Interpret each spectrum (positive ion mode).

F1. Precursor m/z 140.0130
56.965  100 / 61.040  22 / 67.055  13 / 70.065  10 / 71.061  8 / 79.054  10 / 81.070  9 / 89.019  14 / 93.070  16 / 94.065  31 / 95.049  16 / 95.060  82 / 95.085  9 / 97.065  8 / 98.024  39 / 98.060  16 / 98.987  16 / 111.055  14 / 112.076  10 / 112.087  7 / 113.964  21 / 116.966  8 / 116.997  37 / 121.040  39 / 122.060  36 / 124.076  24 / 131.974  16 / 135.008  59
No confident match or formula. RT 3.4 min.

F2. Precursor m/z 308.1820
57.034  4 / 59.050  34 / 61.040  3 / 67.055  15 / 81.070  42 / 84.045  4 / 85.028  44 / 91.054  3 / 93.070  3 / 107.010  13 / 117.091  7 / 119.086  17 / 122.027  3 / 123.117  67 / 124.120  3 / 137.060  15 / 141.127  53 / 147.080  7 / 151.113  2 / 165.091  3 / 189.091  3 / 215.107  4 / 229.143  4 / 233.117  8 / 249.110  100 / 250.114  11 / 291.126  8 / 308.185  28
Precursor loses C3H9N to 249.110. Low-mass fragments fit 141.127 C9H17O+, 123.117 C9H15+, 85.028 C4H5O2+, 81.070 C6H9+, 67.055 C5H7+, 59.050 C3H7O+. RT 3.4 min.

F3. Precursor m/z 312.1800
60.081  10 C3H10N+ / 76.022  12 / 84.044  11 C4H6NO+ / 85.028  72 C4H5O2+ / 87.026  5 / 88.039  20 C3H6NO2+ / 89.042  28 / 107.085  5 C8H11+ / 118.032  9 / 122.027  100 / 123.031  12 / 123.080  15 C8H11O+ / 124.023  12 / 130.050  44 C5H8NO3+ / 131.053  9 / 134.009  32 C3H4NO5+ / 135.012  6 / 136.005  10 / 152.107  32 C9H14NO+ / 153.110  5 / 164.038  29 / 165.041  6 / 166.123  6 C10H16NO+ / 169.086  9 C9H13O3+ / 182.013  9 / 184.008  6 / 197.081  14 C10H13O4+ / 312.181  34 C16H26NO5+ precursor
Tentative composition C16H26NO5+. A better scan would help confirm this. RT 3.4 min.

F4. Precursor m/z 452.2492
61.040  24 / 67.055  3 / 71.049  4 / 81.070  8 C6H9+ / 93.070  3 / 95.086  17 C7H11+ / 99.080  4 / 107.049  4 / 107.086  12 C8H11+ / 109.101  13 C8H13+ / 121.101  9 C9H13+ / 125.096  4 / 127.075  4 / 131.071  3 / 133.101  7 C10H13+ / 135.117  3 / 151.112  4 C10H15O+ / 177.164  8 C13H21+ / 187.147  13 C14H19+ / 205.159  24 C14H21O+ / 223.148  4 / 223.169  100 C14H23O2+ / 223.191  4 / 224.173  4 / 241.180  31 C14H25O3+ / 275.161  7 / 277.142  8 / 277.177  19
Ion C20H38NO10+, likely [M+NH4]+ of C20H34O10; structure open. RT 3.4 min.

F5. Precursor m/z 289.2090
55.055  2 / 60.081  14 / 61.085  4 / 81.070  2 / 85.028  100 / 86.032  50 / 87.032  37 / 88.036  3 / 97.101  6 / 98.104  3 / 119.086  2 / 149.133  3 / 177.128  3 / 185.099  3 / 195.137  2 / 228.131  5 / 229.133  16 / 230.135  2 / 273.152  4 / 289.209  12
Low-mass fragments fit 85.028 C4H5O2+, 60.081 C3H10N+. Commonly read as 85.028 (the acylcarnitine marker), though other structures fit. RT 3.4 min.

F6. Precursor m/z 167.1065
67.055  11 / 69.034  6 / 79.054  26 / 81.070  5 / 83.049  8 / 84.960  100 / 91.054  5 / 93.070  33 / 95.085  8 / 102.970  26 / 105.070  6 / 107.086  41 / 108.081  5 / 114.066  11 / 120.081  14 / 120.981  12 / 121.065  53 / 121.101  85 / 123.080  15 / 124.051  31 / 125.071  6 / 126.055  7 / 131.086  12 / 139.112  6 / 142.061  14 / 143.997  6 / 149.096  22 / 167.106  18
Precursor loses H2O to 149.096, CH2O2 to 121.101, C2H6O to 121.065, C2H4O2 to 107.086. Low-mass fragments fit 149.096 C10H13O+, 139.112 C9H15O+, 125.071 C6H9N2O+, 124.051 C5H6N3O+, 123.080 C8H11O+, 121.101 C9H13+, 121.065 C8H9O+, 120.081 C8H10N+, 108.081 C7H10N+, 107.086 C8H11+, 105.070 C8H9+, 95.085 C7H11+, 93.070 C7H9+, 91.054 C7H7+, 83.049 C5H7O+, 81.070 C6H9+, 79.054 C6H7+, 69.034 C4H5O+, 67.055 C5H7+. RT 3.4 min.

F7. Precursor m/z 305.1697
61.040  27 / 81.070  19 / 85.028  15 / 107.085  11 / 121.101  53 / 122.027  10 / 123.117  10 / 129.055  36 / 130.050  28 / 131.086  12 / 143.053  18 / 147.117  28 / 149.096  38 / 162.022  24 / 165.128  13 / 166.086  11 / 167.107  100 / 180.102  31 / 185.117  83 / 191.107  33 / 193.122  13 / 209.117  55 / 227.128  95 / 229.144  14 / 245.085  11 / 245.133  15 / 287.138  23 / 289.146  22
Low-mass fragments fit 165.128 C11H17O+, 149.096 C10H13O+, 147.117 C11H15+, 131.086 C10H11+, 130.050 C5H8NO3+, 129.055 C6H9O3+, 123.117 C9H15+, 121.101 C9H13+, 107.085 C8H11+, 85.028 C4H5O2+, 81.070 C6H9+. Candidate ion formulas, none certain: C13H25N2O6+ 0.33. RT 3.4 min.

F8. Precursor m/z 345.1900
60.081  2 / 72.081  7 / 81.070  4 C6H9+ / 85.028  15 C4H5O2+ / 95.085  2 C7H11+ / 107.085  2 C8H11+ / 109.101  2 C8H13+ / 123.117  2 / 137.132  5 C10H17+ / 147.117  2 / 201.148  2 / 264.159  4 / 265.162  2 / 273.167  50 C12H26NaO5+ / 274.171  3 / 345.188  100 C15H30NaO7+ precursor
Tentative composition C15H30NaO7+. This ion alone may not settle the call. RT 3.4 min.

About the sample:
Organism: Homo sapiens
Acquired on: Q Exactive
Preparation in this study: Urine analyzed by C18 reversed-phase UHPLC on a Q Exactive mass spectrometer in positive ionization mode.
Method: C18 RP-UHPLC positive mode, Q Exactive
Clinical group: type 1 diabetes
Material: urine
Data set: SEED Grants - - Urine
Keywords: GNPS, Urine, SEED Grants, Metabolomics
